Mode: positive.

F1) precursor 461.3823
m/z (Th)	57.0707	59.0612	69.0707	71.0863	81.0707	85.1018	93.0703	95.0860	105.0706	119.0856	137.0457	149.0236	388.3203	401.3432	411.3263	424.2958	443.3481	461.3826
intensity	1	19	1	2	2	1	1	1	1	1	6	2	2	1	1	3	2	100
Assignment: Fragments with one fitting formula: 119.0856 C9H11+, 105.0706 C8H9+, 95.0860 C7H11+, 85.1018 C6H13+, 81.0707 C6H9+, 71.0863 C5H11+, 69.0707 C5H9+. RT 424 s.

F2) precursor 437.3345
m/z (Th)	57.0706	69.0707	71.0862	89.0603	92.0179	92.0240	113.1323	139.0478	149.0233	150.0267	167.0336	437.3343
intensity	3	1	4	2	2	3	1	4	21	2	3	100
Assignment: Fragments with one fitting formula: 89.0603 C4H9O2+, 71.0862 C5H11+. RT 461 s.

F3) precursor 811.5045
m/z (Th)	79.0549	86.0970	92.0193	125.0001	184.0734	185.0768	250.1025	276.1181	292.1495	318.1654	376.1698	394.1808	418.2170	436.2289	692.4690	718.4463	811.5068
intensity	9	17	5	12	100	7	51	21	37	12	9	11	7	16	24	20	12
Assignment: Fragments with one fitting formula: 86.0970 C5H12N+, 79.0549 C6H7+. RT 537 s.

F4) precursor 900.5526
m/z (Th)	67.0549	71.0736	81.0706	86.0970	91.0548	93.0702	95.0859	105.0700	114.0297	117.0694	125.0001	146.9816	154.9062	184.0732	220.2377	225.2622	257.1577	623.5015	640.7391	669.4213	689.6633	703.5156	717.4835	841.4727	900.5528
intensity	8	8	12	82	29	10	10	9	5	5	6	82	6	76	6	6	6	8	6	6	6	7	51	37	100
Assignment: Ion formula probably C52H80NNaO8P+. Class: Glycerophospholipids. RT 606 s.
Assigned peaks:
  900.5528 C52H80NNaO8P+ (precursor)
  146.9816 C2H5NaO4P+
  117.0694 C9H9+
  105.0700 C8H9+
  95.0859 C7H11+
  93.0702 C7H9+
  91.0548 C7H7+
  86.0970 C5H12N+
  81.0706 C6H9+
  67.0549 C5H7+

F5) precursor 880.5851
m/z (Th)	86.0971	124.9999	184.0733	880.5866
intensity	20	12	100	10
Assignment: Ion formula probably C52H83NO8P+. RT 647 s.
Assigned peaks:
  880.5866 C52H83NO8P+ (precursor)
  184.0733 C5H15NO4P+
  124.9999 C2H6O4P+
  86.0971 C5H12N+

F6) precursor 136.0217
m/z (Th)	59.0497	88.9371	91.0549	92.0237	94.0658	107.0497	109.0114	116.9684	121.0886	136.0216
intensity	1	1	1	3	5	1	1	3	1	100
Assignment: Ion formula probably C7H6NS+. This spectrum alone may not be enough to confirm it. RT 653 s.

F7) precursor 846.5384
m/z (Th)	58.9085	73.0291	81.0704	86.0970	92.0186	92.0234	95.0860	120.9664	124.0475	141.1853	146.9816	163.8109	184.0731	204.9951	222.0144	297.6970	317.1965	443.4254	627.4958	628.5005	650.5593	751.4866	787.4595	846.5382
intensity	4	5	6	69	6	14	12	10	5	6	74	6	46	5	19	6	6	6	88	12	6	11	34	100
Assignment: Fragments with one fitting formula: 95.0860 C7H11+, 86.0970 C5H12N+, 81.0704 C6H9+, 73.0291 C3H5O2+. RT 685 s.

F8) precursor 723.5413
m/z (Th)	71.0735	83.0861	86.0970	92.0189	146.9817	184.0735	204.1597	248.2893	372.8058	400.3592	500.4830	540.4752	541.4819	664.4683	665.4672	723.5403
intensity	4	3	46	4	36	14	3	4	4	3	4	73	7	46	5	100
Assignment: The ion is C39H77N2NaO6P+. Class: Sphingolipids. RT 704 s.
Assigned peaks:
  723.5403 C39H77N2NaO6P+ (precursor)
  665.4672 C35H67N2NaO6P+ (loss of C4H10)
  664.4683 C36H68NNaO6P+ (loss of C3H9N)
  400.3592 C27H46NO+
  204.1597 C10H22NO3+
  146.9817 C2H5NaO4P+
  86.0970 C5H12N+
  83.0861 C6H11+

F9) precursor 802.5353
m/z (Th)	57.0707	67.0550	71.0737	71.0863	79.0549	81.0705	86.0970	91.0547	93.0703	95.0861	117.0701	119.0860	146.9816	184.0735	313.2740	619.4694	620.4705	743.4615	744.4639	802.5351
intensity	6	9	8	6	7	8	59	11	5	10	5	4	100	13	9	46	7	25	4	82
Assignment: The ion is C44H78NNaO8P+. Class: Glycerophospholipids. RT 725 s.
Assigned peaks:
  802.5351 C44H78NNaO8P+ (precursor)
  619.4694 C32H69NaO7P+
  313.2740 C19H37O3+
  146.9816 C2H5NaO4P+
  119.0860 C9H11+
  117.0701 C9H9+
  95.0861 C7H11+
  93.0703 C7H9+
  91.0547 C7H7+
  86.0970 C5H12N+
  81.0705 C6H9+
  79.0549 C6H7+
  71.0863 C5H11+
  67.0550 C5H7+
  57.0707 C4H9+

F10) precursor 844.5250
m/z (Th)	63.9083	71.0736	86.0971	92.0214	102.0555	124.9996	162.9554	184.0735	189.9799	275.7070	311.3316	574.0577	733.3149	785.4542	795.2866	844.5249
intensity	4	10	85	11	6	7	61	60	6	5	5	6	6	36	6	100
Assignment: Neutral losses: C3H9N to 785.4542. Fragments with one fitting formula: 102.0555 C4H8NO2+, 86.0971 C5H12N+. RT 729 s.

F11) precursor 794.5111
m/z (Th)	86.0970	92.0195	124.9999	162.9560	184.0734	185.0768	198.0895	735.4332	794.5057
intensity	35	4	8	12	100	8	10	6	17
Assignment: Probably PC 34:3, C42H78NO8P, as [M+K]+. This ion alone may not settle the call. RT 732 s.
Assigned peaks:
  794.5057 C42H78KNO8P+ (precursor)
  162.9560 C2H5KO4P+
  86.0970 C5H12N+

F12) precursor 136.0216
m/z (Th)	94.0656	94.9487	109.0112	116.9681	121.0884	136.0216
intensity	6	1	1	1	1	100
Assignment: Ion formula probably C7H6NS+. RT 736 s.

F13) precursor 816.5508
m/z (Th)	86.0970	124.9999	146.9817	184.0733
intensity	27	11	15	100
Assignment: Ion formula probably C45H80NNaO8P+. This spectrum alone may not be enough to confirm it. RT 748 s.
Assigned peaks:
  146.9817 C2H5NaO4P+
  86.0970 C5H12N+

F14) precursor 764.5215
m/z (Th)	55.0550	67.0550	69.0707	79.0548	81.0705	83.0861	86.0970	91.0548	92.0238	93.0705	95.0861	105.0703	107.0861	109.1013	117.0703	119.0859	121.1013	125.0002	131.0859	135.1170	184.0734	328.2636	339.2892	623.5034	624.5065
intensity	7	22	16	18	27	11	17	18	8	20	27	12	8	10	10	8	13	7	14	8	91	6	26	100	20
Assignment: The ion is C43H75NO8P+. Class: Glycerophospholipids. RT 771 s.
Assigned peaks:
  328.2636 C22H34NO+
  184.0734 C5H15NO4P+
  135.1170 C10H15+
  131.0859 C10H11+
  125.0002 C2H6O4P+
  121.1013 C9H13+
  119.0859 C9H11+
  117.0703 C9H9+
  109.1013 C8H13+
  107.0861 C8H11+
  105.0703 C8H9+
  95.0861 C7H11+
  93.0705 C7H9+
  91.0548 C7H7+
  86.0970 C5H12N+
  83.0861 C6H11+
  81.0705 C6H9+
  79.0548 C6H7+
  69.0707 C5H9+
  67.0550 C5H7+
  55.0550 C4H7+

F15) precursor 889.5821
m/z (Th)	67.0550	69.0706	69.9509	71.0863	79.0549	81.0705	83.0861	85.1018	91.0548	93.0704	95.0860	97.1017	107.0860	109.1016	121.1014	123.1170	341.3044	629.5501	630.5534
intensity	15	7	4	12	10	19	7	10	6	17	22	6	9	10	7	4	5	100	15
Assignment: The ion is C47H86O13P+. RT 858 s.

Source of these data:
Organism: Homo sapiens
Instrument: Q-Exactive MS
Study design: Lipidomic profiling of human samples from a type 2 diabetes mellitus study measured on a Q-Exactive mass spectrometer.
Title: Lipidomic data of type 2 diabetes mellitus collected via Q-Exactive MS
